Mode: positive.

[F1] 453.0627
strong (>30%): 435.0522 [C23H15O7S+ loss of H2O] 371.0362 316.0710 315.0645 [C20H11O4+ loss of C3H6O4S] 287.0696 [C19H11O3+ loss of C4H6O5S]
medium (5-30%): 453.0632 [C23H17O8S+ precursor] 436.0554 417.0416 [C23H13O6S+ loss of 2 H2O] 399.0312 389.0468 [C22H13O5S+ loss of CH2O2 + H2O] 372.0391 343.0412 [C21H11O3S+ loss of C2H6O5] 333.0753 [C20H13O5+ loss of C3H4O3S] 314.0566 288.0744 286.0618 [C19H10O3+•] 86.0599
-> Likely formula C23H16O8S ([M+H]+, ion C23H17O8S+). Retention time: 233 s.

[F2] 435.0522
strong (>30%): 435.0522 [C23H15O7S+ precursor] 316.0720 [C20H12O4+•]
medium (5-30%): 399.0310 371.0361 347.0362 [C20H11O4S+ loss of C3H4O3] 329.0255 317.0757 315.0645 [C20H11O4+ loss of C3H4O3S] 287.0696 [C19H11O3+ loss of C4H4O4S]
-> Ion formula probably C23H15O7S+. Another ion of the same compound would help confirm this. Retention time: 233 s.

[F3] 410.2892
strong (>30%): 272.0670 210.1120 [C11H16NO3+] 154.0495 [C7H8NO3+]
medium (5-30%): 370.1622 365.2313 [C21H33O5+ loss of C2H7N] 365.0583 360.1795 347.2206 [C21H31O4+ loss of C2H9NO] 329.2104 [C21H29O3+ loss of C2H11NO2] 273.0752 257.0800 211.1154 196.0963 [C10H14NO3+] 195.0991 189.1633 [C14H21+] 168.0651 [C8H10NO3+] 165.0880 152.0700 [C8H10NO2+] 151.0724
weak (<5%): 337.0639 311.1995 [C21H27O2+ loss of C2H13NO3] 249.1230
-> Ion formula probably C23H40NO5+. This scan alone may not settle the call. Retention time: 234 s.

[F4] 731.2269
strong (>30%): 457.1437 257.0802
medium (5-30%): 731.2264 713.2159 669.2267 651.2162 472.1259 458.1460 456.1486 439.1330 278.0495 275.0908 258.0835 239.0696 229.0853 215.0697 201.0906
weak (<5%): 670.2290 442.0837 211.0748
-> Formula candidates: C34H39N2O16+, score 0.41. Precursor loses H2O to 713.2159. Retention time: 235 s.

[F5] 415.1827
strong (>30%): 415.1821 [C20H28N2NaO6+ precursor] 373.1723 [C18H26N2NaO5+ loss of C2H2O] 331.1619 [C16H24N2NaO4+ loss of C4H4O2] 163.0236 [C5H7O6+]
medium (5-30%): 330.1541 220.0941 [C10H15NNaO3+ loss of C10H13NO3] 218.0783 [C10H13NNaO3+ loss of C10H15NO3]
weak (<5%): 374.1757 203.0913 [C9H15O5+]
-> Ion formula probably C20H28N2NaO6+. Another ion of the same compound would help confirm this. Retention time: 235 s.

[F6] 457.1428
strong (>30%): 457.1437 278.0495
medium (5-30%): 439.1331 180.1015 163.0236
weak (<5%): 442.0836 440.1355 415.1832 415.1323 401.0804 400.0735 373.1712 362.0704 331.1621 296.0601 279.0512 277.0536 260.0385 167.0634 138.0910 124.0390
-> Precursor loses H2O to 439.1331. By mass alone: 138.0910 C8H12NO+, 124.0390 C6H6NO2+. Retention time: 236 s.

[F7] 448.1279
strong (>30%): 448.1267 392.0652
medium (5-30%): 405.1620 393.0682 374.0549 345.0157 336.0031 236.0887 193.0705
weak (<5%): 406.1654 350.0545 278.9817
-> Formula candidates: C18H28NO8P2+, score 0.49. Precursor loses C4H8 to 392.0652. Retention time: 237 s.

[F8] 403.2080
strong (>30%): 403.2082 [C21H32NaO6+ precursor] 263.1613 [C14H24NaO3+ loss of C7H8O3]
medium (5-30%): 264.1647
-> Likely formula C21H32O6 ([M+Na]+, ion C21H32NaO6+). Retention time: 242 s.
Candidates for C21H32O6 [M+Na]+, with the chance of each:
  Tricycloalterfurene C, CC(=CC1CC2(C)OC3=C(CC2O1)C(=O)CCC3O)CCC(O)C(C)(C)O 0.14
  Tricycloalterfurene D, CC(=CC1CC2(C)OC3=C(CC2O1)C(=O)C(O)CC3)CCC(O)C(C)(C)O 0.13
  CC1CC(=O)C2=C(O1)OC1(C)CCC3(O)C(C)(C)C(O)CC(O)C3(C)C1C2 0.06
  something else 0.67

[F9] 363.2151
strong (>30%): 345.2080 327.1949 [C21H27O3+ loss of 2 H2O] 259.1328 [C16H19O3+ loss of C5H12O2] 205.1584 [C14H21O+ loss of C7H10O4] 187.1479 [C14H19+ loss of C7H12O5] 168.1016 150.0911 147.1166 [C11H15+] 145.1009 [C11H13+] 141.0544 [C7H9O3+]
medium (5-30%): 363.2167 [C21H31O5+ precursor] 346.2078 309.1843 [C21H25O2+ loss of 3 H2O] 303.0861 241.1237 223.0950 221.1155 205.0851 [C12H13O3+ loss of C9H18O2] 195.1012 [C11H15O3+ loss of C10H16O2] 179.0701 [C10H11O3+ loss of C11H20O2] 177.0903 [C11H13O2+ loss of C10H18O3] 163.0744 [C10H11O2+] 162.0908 159.1164 [C12H15+] 133.1010 [C10H13+] 131.0854 [C10H11+] 125.0959 [C8H13O+] 123.0439 [C7H7O2+] 121.1010 [C9H13+] 119.0854 [C9H11+] 109.1011 [C8H13+] 107.0854 [C8H11+] 105.0697 [C8H9+] 95.0854 [C7H11+] 95.0490 [C6H7O+] 81.0698 [C6H9+]
-> Ion formula C21H31O5+; adduct and structure open. Retention time: 244 s.

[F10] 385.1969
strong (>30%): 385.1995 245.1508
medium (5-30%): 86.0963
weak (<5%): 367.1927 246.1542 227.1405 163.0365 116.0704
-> By mass alone: 116.0704 C5H10NO2+, 86.0963 C5H12N+. Possible markers: 86.0963 (leucine or isoleucine immonium). Retention time: 245 s.

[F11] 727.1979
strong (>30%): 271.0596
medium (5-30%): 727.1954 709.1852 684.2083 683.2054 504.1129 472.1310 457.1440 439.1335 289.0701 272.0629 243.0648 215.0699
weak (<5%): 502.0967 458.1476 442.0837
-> Formula candidates: C34H35N2O16+, score 0.58. Top candidate: [M+H]+ of C34H34N2O16. Under C34H35N2O16+: main product ions: 709.1852 C34H33N2O15+, 683.2054 C33H35N2O14+, 504.1129 C23H22NO12+, 502.0967 C23H20NO12+, 289.0701 C15H13O6+, 271.0596 C15H11O5+, 243.0648 C14H11O4+, 215.0699 C13H11O3+. Retention time: 246 s.

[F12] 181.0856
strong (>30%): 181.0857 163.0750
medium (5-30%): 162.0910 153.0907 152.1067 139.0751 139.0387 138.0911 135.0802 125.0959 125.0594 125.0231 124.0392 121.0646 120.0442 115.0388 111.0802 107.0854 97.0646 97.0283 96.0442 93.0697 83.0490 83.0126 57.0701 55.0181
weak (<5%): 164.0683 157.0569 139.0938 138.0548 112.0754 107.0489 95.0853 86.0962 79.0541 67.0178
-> Precursor loses H2O to 163.0750, CO to 153.0907, C2H2O to 139.0751, C4H8 to 125.0231. By mass alone: 139.0387 C7H7O3+, 138.0548 C7H8NO2+, 135.0802 C9H11O+, 125.0959 C8H13O+, 125.0594 C7H9O2+, 125.0231 C6H5O3+, 124.0392 C6H6NO2+, 121.0646 C8H9O+, 115.0388 C5H7O3+, 112.0754 C6H10NO+, 111.0802 C7H11O+, 107.0854 C8H11+, 107.0489 C7H7O+, 97.0646 C6H9O+, 97.0283 C5H5O2+, 95.0853 C7H11+, 93.0697 C7H9+, 83.0490 C5H7O+, 83.0126 C4H3O2+, 79.0541 C6H7+, 67.0178 C4H3O+, 57.0701 C4H9+, 55.0181 C3H3O+. Retention time: 246 s.

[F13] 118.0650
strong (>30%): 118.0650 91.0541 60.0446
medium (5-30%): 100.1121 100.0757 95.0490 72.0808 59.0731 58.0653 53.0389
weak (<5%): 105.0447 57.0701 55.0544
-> Ion formula C8H8N+; adduct and structure open. Retention time: 246 s.

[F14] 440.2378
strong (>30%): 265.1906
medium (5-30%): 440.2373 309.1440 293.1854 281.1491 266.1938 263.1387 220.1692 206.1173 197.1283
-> Formula candidates: C21H34N3O7+, score 0.60. Top candidate: [M+H]+ of C21H33N3O7. Under C21H34N3O7+: fragments: 309.1440 C15H21N2O5+, 293.1854 C16H25N2O3+, 281.1491 C14H21N2O4+, 265.1906 C15H25N2O2+, 263.1387 C14H19N2O3+, 220.1692 C14H22NO+, 206.1173 C12H16NO2+, 197.1283 C10H17N2O2+. Retention time: 247 s.

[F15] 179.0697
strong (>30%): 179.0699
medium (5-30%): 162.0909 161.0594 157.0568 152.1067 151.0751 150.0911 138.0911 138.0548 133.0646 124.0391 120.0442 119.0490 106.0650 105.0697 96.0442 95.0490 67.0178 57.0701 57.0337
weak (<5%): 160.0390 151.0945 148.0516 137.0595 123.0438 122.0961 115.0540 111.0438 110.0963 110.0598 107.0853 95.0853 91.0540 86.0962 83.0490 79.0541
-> Precursor loses H2O to 161.0594, CH2O2 to 133.0646, C2H4O2 to 119.0490, C2H2O3 to 105.0697. By mass alone: 138.0548 C7H8NO2+, 137.0595 C8H9O2+, 124.0391 C6H6NO2+, 123.0438 C7H7O2+, 115.0540 C9H7+, 111.0438 C6H7O2+, 110.0598 C6H8NO+, 107.0853 C8H11+, 106.0650 C7H8N+, 105.0697 C8H9+, 95.0490 C6H7O+, 91.0540 C7H7+, 83.0490 C5H7O+, 79.0541 C6H7+, 67.0178 C4H3O+, 57.0701 C4H9+, 57.0337 C3H5O+. Possible markers: 91.0540 (benzyl or tropylium). Retention time: 247 s.

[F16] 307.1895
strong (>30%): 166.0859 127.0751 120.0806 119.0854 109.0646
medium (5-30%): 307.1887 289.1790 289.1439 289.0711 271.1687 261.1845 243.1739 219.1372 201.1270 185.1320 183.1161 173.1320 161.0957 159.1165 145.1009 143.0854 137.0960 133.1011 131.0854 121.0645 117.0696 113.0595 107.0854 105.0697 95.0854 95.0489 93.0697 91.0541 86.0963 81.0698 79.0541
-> Precursor loses H2O to 289.1790, 2 H2O to 271.1687, CH2O2 to 261.1845, CH2O2 + H2O to 243.1739. By mass alone: 173.1320 C13H17+, 159.1165 C12H15+, 145.1009 C11H13+, 143.0854 C11H11+, 137.0960 C9H13O+, 133.1011 C10H13+, 131.0854 C10H11+, 127.0751 C7H11O2+, 121.0645 C8H9O+, 120.0806 C8H10N+, 119.0854 C9H11+, 117.0696 C9H9+, 113.0595 C6H9O2+, 109.0646 C7H9O+, 107.0854 C8H11+, 105.0697 C8H9+, 95.0854 C7H11+, 95.0489 C6H7O+, 93.0697 C7H9+, 91.0541 C7H7+, 86.0963 C5H12N+, 81.0698 C6H9+, 79.0541 C6H7+. Possible markers: 120.0806 (phenylalanine immonium). Retention time: 247 s.

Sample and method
Species: Alternaria
Mass spectrometer: Q Exactive
Study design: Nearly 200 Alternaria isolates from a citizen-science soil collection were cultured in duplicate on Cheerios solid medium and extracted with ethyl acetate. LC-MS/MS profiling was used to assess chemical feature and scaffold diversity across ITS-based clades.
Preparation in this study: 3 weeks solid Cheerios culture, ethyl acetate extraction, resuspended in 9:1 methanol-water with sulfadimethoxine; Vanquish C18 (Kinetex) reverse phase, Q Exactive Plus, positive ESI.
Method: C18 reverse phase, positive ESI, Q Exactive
Extract: ethyl acetate
Material: fungal culture extract
Time: 3 weeks
Project: Chemical and Genetic Fungal Diversity
MassIVE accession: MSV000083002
